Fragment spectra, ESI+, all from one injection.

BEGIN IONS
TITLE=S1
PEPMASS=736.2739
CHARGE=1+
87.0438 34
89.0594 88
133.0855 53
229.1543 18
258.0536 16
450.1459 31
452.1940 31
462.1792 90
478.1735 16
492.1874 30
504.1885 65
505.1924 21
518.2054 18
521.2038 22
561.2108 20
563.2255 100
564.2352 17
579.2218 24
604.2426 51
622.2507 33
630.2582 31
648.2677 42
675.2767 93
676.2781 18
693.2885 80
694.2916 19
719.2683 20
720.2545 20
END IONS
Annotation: Low-mass fragments fit 133.0855 C6H13O3+, 89.0594 C4H9O2+, 87.0438 C4H7O2+. Often a marker: 133.0855 (polyethylene glycol unit), 89.0594 (polyethylene glycol unit); isomers are possible. No confident formula. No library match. Eluted at 773 s.

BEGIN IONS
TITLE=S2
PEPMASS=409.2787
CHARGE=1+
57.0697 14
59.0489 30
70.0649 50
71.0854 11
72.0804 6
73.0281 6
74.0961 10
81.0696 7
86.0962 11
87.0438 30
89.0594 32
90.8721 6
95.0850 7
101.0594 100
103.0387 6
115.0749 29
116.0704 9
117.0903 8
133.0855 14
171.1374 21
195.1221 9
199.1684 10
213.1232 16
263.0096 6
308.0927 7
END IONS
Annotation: Low-mass fragments fit 171.1374 C10H19O2+, 133.0855 C6H13O3+, 117.0903 C6H13O2+, 116.0704 C5H10NO2+, 115.0749 C6H11O2+, 103.0387 C4H7O3+, 101.0594 C5H9O2+, 95.0850 C7H11+, 89.0594 C4H9O2+, 87.0438 C4H7O2+, 86.0962 C5H12N+, 81.0696 C6H9+, 74.0961 C4H12N+, 73.0281 C3H5O2+, 72.0804 C4H10N+, 71.0854 C5H11+, 70.0649 C4H8N+, 59.0489 C3H7O+, 57.0697 C4H9+. Often a marker: 89.0594 (polyethylene glycol unit), 70.0649 (proline immonium); isomers are possible. No confident formula. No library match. Eluted at 781 s.

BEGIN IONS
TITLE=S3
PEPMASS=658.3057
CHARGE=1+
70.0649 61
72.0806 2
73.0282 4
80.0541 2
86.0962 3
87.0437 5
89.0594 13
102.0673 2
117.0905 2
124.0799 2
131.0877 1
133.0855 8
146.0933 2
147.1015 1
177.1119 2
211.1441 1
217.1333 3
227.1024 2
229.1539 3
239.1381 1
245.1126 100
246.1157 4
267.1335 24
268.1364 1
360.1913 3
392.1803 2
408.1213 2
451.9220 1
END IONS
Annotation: Tentative composition C32H44N5O10+. Estimated probability 0.51. Eluted at 773 s.
Peak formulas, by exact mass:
  70.0649 C4H8N+
  73.0282 C3H5O2+
  87.0437 C4H7O2+
  89.0594 C4H9O2+
  133.0855 C6H13O3+
  245.1126 C10H17N2O5+
  267.1335 C13H19N2O4+

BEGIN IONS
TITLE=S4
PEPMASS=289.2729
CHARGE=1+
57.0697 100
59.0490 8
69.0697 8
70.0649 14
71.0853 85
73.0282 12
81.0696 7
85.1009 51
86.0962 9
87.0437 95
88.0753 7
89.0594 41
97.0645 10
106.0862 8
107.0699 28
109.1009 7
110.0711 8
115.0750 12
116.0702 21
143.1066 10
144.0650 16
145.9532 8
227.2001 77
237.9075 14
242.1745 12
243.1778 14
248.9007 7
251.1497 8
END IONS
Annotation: Low-mass fragments fit 107.0699 C4H11O3+, 89.0594 C4H9O2+, 88.0753 C4H10NO+, 87.0437 C4H7O2+, 86.0962 C5H12N+, 85.1009 C6H13+, 81.0696 C6H9+, 73.0282 C3H5O2+, 71.0853 C5H11+, 70.0649 C4H8N+, 69.0697 C5H9+, 59.0490 C3H7O+, 57.0697 C4H9+. Often a marker: 89.0594 (polyethylene glycol unit); isomers are possible. No confident formula. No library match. Eluted at 773 s.

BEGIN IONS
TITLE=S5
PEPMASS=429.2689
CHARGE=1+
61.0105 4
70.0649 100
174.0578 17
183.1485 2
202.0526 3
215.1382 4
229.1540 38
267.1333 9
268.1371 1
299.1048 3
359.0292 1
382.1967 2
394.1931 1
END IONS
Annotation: Tentative composition C20H37N4O6+. Estimated probability 0.85. Eluted at 780 s.
Peak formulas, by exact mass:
  70.0649 C4H8N+
  215.1382 C10H19N2O3+
  229.1540 C11H21N2O3+
  267.1333 C13H19N2O4+

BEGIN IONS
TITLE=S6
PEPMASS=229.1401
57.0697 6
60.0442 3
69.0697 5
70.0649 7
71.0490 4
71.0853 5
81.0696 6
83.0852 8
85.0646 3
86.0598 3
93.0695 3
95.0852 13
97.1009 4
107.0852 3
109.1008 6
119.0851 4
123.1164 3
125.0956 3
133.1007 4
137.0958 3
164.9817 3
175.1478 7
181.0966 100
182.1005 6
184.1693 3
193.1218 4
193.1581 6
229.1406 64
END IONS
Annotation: Tentative composition C10H22NaO4+. This ion alone may not settle the call. Eluted at 782 s.

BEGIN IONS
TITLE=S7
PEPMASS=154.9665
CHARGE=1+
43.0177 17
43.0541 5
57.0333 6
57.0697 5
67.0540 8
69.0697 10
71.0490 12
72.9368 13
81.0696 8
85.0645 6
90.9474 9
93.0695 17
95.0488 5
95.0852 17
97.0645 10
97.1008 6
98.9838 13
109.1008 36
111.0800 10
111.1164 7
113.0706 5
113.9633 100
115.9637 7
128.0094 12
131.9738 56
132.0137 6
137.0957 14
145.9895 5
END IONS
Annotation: Probably not a sample metabolite as such: iron adduct ion, FeC4H5NO2+. Estimated probability 0.97. Eluted at 773 s.

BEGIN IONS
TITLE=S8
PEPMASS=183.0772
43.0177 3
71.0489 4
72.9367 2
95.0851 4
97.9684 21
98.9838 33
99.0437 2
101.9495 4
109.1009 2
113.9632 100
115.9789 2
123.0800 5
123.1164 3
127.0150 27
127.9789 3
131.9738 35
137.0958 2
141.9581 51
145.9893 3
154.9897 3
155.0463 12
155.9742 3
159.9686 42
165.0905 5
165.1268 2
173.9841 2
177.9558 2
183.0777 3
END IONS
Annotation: Tentative composition C6H16O4P+. Some main peaks are unassigned, so the spectrum may be mixed. Eluted at 768 s.

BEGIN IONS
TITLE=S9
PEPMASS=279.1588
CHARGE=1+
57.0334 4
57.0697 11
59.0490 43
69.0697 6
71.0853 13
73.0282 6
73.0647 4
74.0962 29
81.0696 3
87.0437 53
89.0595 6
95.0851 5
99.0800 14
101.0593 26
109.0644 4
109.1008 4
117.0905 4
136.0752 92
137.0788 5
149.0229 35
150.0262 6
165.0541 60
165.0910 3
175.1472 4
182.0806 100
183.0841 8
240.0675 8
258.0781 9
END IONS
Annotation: Low-mass fragments fit 101.0593 C5H9O2+, 99.0800 C6H11O+, 89.0595 C4H9O2+, 87.0437 C4H7O2+, 74.0962 C4H12N+, 73.0282 C3H5O2+, 71.0853 C5H11+, 69.0697 C5H9+, 59.0490 C3H7O+, 57.0697 C4H9+. No confident formula. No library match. Eluted at 771 s.

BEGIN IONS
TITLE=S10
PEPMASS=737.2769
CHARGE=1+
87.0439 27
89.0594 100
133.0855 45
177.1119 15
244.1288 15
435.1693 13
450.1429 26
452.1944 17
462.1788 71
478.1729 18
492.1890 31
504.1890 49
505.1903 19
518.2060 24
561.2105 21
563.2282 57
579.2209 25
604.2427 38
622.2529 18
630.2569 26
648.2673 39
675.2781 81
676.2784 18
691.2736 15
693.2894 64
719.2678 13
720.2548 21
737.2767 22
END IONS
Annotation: Tentative composition C39H38N8NaO6+. Estimated probability 0.56. Eluted at 779 s.
Peak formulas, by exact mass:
  87.0439 C4H7O2+
  452.1944 C28H26N3O3+
  462.1788 C29H24N3O3+
  648.2673 C37H35N7NaO3+ (loss of C2H3NO3)
  675.2781 C38H36N8NaO3+ (loss of CH2O3)
  691.2736 C38H36N8NaO4+ (loss of CH2O2)
  693.2894 C38H38N8NaO4+ (loss of CO2)
  719.2678 C39H36N8NaO5+ (loss of H2O)
  737.2767 C39H38N8NaO6+ (precursor)

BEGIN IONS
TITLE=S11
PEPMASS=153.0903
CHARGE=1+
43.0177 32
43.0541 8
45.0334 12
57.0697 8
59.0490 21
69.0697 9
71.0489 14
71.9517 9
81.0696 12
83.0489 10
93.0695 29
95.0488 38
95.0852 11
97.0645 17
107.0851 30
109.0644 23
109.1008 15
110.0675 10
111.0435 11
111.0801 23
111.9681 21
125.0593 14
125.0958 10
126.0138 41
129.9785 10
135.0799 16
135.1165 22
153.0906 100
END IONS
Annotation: C9H13O2+; most likely C9H12O2 as [M+H]+. No structure assigned. Estimated probability 0.94. Eluted at 779 s.
Peak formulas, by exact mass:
  43.0177 C2H3O+
  43.0541 C3H7+
  45.0334 C2H5O+
  57.0697 C4H9+ (loss of C5H4O2)
  59.0490 C3H7O+ (loss of C6H6O)
  69.0697 C5H9+ (loss of C4H4O2)
  71.0489 C4H7O+ (loss of C5H6O)
  81.0696 C6H9+ (loss of C3H4O2)
  83.0489 C5H7O+ (loss of C4H6O)
  93.0695 C7H9+ (loss of C2H4O2)
  95.0488 C6H7O+ (loss of C3H6O)
  95.0852 C7H11+ (loss of C2H2O2)
  97.0645 C6H9O+ (loss of C3H4O)
  107.0851 C8H11+ (loss of CH2O2)
  109.0644 C7H9O+ (loss of C2H4O)
  109.1008 C8H13+ (loss of CO2)
  111.0435 C6H7O2+ (loss of C3H6)
  111.0801 C7H11O+ (loss of C2H2O)
  125.0593 C7H9O2+ (loss of C2H4)
  125.0958 C8H13O+ (loss of CO)
  135.0799 C9H11O+ (loss of H2O)
  153.0906 C9H13O2+ (precursor)

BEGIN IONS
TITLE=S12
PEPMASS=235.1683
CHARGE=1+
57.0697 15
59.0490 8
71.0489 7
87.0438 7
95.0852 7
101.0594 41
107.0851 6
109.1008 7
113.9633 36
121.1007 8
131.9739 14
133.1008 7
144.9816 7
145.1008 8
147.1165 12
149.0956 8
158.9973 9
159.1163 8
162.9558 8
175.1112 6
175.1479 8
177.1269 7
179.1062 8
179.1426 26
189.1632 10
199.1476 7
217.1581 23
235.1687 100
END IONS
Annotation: C15H23O2+; most likely C15H22O2 as [M+H]+. No structure assigned. Estimated probability 0.76. Eluted at 779 s.
Peak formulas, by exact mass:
  57.0697 C4H9+
  59.0490 C3H7O+
  71.0489 C4H7O+
  87.0438 C4H7O2+
  95.0852 C7H11+
  101.0594 C5H9O2+
  107.0851 C8H11+
  109.1008 C8H13+
  121.1007 C9H13+
  133.1008 C10H13+
  145.1008 C11H13+ (loss of C4H10O2)
  147.1165 C11H15+ (loss of C4H8O2)
  149.0956 C10H13O+ (loss of C5H10O)
  159.1163 C12H15+ (loss of C3H8O2)
  175.1112 C12H15O+ (loss of C3H8O)
  175.1479 C13H19+ (loss of C2H4O2)
  177.1269 C12H17O+ (loss of C3H6O)
  179.1062 C11H15O2+ (loss of C4H8)
  179.1426 C12H19O+ (loss of C3H4O)
  189.1632 C14H21+ (loss of CH2O2)
  199.1476 C15H19+ (loss of 2 H2O)
  217.1581 C15H21O+ (loss of H2O)
  235.1687 C15H23O2+ (precursor)

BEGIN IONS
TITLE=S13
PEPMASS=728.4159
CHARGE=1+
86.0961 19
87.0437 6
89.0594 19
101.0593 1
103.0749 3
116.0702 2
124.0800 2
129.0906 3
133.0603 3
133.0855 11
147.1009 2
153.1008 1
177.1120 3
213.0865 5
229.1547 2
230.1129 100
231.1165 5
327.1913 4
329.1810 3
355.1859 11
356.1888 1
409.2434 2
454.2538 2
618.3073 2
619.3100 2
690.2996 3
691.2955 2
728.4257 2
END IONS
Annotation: Low-mass fragments fit 133.0855 C6H13O3+, 89.0594 C4H9O2+, 87.0437 C4H7O2+, 86.0961 C5H12N+. Often a marker: 89.0594 (polyethylene glycol unit), 86.0961 (leucine or isoleucine immonium); isomers are possible. No confident formula. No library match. Eluted at 773 s.

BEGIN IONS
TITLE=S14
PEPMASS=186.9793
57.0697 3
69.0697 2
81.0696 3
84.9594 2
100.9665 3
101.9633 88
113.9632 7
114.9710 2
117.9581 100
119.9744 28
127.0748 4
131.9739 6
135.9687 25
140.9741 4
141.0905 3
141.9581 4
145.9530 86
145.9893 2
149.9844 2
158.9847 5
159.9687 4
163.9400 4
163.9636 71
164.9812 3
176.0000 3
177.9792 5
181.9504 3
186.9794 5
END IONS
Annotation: Likely inorganic or metal-containing ion. Estimated probability 0.80. Eluted at 777 s.

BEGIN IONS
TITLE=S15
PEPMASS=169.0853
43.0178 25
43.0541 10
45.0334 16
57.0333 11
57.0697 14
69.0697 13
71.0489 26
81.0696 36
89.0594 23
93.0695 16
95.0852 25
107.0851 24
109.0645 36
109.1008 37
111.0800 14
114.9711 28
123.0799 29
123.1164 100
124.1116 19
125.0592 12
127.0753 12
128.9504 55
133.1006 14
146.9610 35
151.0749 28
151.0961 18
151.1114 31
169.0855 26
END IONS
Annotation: C9H13O3+; most likely C9H12O3 as [M+H]+. No structure assigned. Estimated probability 0.96. Eluted at 783 s.
Peak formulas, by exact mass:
  43.0178 C2H3O+
  43.0541 C3H7+
  45.0334 C2H5O+
  57.0333 C3H5O+
  57.0697 C4H9+
  69.0697 C5H9+
  71.0489 C4H7O+ (loss of C5H6O2)
  81.0696 C6H9+ (loss of C3H4O3)
  89.0594 C4H9O2+ (loss of C5H4O)
  93.0695 C7H9+ (loss of C2H4O3)
  95.0852 C7H11+ (loss of C2H2O3)
  107.0851 C8H11+ (loss of CH2O3)
  109.0645 C7H9O+ (loss of C2H4O2)
  111.0800 C7H11O+ (loss of C2H2O2)
  123.0799 C8H11O+ (loss of CH2O2)
  125.0592 C7H9O2+ (loss of C2H4O)
  127.0753 C7H11O2+ (loss of C2H2O)
  151.0749 C9H11O2+ (loss of H2O)
  169.0855 C9H13O3+ (precursor)

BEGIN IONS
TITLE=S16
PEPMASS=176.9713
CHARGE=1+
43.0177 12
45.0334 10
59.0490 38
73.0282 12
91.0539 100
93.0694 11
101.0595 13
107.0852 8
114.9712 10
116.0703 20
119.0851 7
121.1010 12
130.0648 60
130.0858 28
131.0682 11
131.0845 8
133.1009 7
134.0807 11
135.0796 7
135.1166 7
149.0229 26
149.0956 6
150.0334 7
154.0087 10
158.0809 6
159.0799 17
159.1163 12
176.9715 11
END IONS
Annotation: No confident formula. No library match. Eluted at 771 s.

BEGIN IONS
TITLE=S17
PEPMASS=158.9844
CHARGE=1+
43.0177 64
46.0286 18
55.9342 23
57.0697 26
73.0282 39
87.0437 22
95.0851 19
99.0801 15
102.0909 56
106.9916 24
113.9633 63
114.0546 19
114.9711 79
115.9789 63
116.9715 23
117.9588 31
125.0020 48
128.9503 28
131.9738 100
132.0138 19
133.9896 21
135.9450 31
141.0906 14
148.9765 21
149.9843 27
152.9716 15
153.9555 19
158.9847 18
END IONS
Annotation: Probably not a sample metabolite as such: iron adduct ion, FeC3H7N2O2+. Estimated probability 0.97. Eluted at 779 s.

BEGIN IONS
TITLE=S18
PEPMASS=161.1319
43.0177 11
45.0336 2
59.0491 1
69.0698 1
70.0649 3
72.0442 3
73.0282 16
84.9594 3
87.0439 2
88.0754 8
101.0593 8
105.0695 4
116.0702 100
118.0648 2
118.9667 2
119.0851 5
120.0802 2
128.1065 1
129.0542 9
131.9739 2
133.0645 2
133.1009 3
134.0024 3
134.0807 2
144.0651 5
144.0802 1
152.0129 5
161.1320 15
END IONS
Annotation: Ion formula C12H17+; adduct and structure open. This ion alone may not settle the call. Some main peaks are unassigned, so the spectrum may be mixed. Eluted at 777 s.

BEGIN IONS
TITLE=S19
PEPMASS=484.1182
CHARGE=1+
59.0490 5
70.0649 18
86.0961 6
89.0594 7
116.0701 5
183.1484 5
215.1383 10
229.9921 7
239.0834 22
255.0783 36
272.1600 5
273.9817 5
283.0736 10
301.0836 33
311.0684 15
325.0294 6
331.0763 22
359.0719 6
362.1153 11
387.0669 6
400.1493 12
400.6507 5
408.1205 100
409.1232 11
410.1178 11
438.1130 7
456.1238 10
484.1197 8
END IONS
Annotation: Mass differences fit C2H2O3 to 410.1178. Low-mass fragments fit 89.0594 C4H9O2+, 86.0961 C5H12N+, 70.0649 C4H8N+, 59.0490 C3H7O+. Often a marker: 70.0649 (proline immonium); isomers are possible. Candidate ion formulas, none certain: C20H26N3O7S2+ 0.16. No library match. Eluted at 771 s.

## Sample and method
Species: Archangium primigenium
Acquired on: Orbitrap Fusion
Run details: method: Orbitrap Fusion
Study: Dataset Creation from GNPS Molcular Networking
Tags: Archangium
Repository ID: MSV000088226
